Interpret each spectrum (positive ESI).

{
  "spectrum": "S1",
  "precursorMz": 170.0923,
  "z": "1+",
  "msms": [[83.0609, 39, "C4H7N2+ (loss of C3H5NO2)"], [83.0869, 10], [84.0449, 12, "C4H6NO+ (loss of C3H6N2O)"], [85.0765, 15, "C4H9N2+ (loss of C3H3NO2)"], [87.0559, 7, "C3H7N2O+ (loss of C4H5NO)"], [89.0714, 64, "C3H9N2O+ (loss of C4H3NO)"], [97.0775, 13], [98.0717, 54, "C4H8N3+ (loss of C3H4O2)"], [99.0921, 11, "C5H11N2+ (loss of C2HNO2)"], [100.0884, 7], [109.0762, 6, "C6H9N2+ (loss of CH3NO2)"], [110.0716, 13, "C5H8N3+ (loss of C2H4O2)"], [111.0556, 8, "C5H7N2O+ (loss of C2H5NO)"], [111.0919, 51, "C6H11N2+ (loss of CHNO2)"], [112.0884, 10], [113.1075, 29], [124.0870, 100, "C6H10N3+ (loss of CH2O2)"], [125.0725, 15], [125.0918, 7], [125.1077, 5], [126.1026, 13, "C6H12N3+ (loss of CO2)"], [128.0819, 10, "C5H10N3O+ (loss of C2H2O)"], [128.1185, 6], [142.0973, 10, "C6H12N3O+ (loss of CO)"], [144.0573, 7], [152.1202, 11], [154.1337, 29], [170.0954, 10]]
}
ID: Ion C7H12N3O2+, likely [M+H]+ of C7H11N3O2; structure open. Retention 10.7 min.

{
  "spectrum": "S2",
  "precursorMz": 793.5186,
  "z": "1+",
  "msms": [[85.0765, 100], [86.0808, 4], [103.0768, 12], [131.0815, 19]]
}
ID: Small ions: 131.0815 C5H11N2O2+, 85.0765 C4H9N2+. No confident formula. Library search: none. Retention 10.7 min.

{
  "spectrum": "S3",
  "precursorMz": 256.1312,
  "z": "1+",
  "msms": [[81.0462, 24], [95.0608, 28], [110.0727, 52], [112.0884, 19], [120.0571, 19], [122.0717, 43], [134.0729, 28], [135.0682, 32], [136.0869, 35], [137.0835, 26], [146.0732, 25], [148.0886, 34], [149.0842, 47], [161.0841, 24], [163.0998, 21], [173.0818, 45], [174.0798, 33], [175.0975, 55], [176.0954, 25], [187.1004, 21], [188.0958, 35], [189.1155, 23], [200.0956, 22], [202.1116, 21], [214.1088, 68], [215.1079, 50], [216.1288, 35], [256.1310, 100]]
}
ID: Small ions: 136.0869 C7H10N3+, 95.0608 C5H7N2+. No confident formula. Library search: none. Retention 10.8 min.

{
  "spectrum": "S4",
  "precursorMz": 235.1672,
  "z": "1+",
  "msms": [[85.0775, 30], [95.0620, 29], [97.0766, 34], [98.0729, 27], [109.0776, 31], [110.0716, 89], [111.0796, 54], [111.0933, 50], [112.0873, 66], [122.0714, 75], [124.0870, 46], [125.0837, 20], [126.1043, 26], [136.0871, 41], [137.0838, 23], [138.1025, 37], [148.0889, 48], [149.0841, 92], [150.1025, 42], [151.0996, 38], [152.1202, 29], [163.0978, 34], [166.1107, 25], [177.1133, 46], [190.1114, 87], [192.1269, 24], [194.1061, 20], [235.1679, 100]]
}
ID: Ion formula C11H19N6+; adduct and structure open. This ion alone may not settle the call. Retention 10.8 min.

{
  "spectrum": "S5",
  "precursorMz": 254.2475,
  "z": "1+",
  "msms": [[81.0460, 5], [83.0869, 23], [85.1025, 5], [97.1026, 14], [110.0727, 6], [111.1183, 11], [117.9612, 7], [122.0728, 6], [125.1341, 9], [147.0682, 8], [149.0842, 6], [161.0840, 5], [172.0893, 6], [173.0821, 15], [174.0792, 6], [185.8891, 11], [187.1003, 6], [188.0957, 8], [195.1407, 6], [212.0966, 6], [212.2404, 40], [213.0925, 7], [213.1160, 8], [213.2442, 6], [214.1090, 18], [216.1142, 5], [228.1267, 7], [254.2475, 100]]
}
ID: Ion formula C16H32NO+; adduct and structure open. This scan alone may not settle the call. Retention 10.8 min.

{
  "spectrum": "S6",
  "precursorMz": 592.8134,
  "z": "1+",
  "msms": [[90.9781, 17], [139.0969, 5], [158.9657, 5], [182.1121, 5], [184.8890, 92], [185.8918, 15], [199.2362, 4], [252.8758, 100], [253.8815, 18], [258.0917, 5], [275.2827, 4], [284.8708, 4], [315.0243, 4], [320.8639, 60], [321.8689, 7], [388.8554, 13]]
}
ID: Reads as inorganic or metal-containing ion. Retention 10.9 min.

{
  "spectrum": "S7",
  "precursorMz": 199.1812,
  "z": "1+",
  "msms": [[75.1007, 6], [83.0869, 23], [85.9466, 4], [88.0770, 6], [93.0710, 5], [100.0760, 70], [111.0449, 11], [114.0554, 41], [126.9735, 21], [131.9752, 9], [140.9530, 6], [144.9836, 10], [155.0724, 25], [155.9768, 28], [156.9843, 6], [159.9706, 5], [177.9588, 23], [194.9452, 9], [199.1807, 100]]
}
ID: Tentative composition C11H23N2O+. This spectrum alone may not be enough to confirm it. Retention 12.0 min.

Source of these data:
Organism: Homo sapiens
Mass spectrometer: Q Exactive
Study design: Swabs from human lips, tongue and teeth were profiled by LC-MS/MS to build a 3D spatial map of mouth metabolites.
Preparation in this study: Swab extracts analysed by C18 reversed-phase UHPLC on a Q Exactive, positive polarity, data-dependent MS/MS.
Method: C18 RP-UHPLC, Q Exactive, positive mode
Material: mouth swab
Data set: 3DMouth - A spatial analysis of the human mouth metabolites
